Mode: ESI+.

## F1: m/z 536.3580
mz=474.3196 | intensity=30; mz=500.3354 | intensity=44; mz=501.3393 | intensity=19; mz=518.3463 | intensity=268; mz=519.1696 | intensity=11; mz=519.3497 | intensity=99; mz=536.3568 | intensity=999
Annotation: Tentative composition C30H50NO7+. Retention 5.7 min.
Fragment ions: m/z 536.3568 C30H50NO7+ precursor; m/z 518.3463 C30H48NO6+ (H2O lost); m/z 500.3354 C30H46NO5+ (2 H2O lost); m/z 474.3196 C28H44NO5+ (C2H6O2 lost)

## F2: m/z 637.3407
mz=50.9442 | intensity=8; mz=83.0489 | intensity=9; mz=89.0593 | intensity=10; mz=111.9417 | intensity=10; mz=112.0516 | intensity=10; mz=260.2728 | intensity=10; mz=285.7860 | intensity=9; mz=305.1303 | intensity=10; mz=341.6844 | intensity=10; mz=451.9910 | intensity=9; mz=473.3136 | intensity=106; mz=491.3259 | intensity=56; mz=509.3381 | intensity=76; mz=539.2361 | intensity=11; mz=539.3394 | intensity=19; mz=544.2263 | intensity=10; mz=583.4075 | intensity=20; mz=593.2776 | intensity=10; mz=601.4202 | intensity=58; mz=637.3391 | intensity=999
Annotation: The ion is C28H54NaO14+. This ion alone may not settle the call. Retention 5.6 min.

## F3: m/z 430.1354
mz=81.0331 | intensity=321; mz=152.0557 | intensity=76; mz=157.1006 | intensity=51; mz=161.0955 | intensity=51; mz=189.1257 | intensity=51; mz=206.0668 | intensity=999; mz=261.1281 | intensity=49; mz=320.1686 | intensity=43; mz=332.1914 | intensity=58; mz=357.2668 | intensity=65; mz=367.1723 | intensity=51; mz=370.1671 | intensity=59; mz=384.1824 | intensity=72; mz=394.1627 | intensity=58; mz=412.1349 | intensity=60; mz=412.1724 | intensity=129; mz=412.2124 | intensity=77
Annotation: By mass alone: 157.1006 C12H13+, 81.0331 C5H5O+. No confident formula. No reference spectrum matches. Retention 5.6 min.

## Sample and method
Source given for the study: environmental samples
Instrument: LTQ Orbitrap Elite
Sample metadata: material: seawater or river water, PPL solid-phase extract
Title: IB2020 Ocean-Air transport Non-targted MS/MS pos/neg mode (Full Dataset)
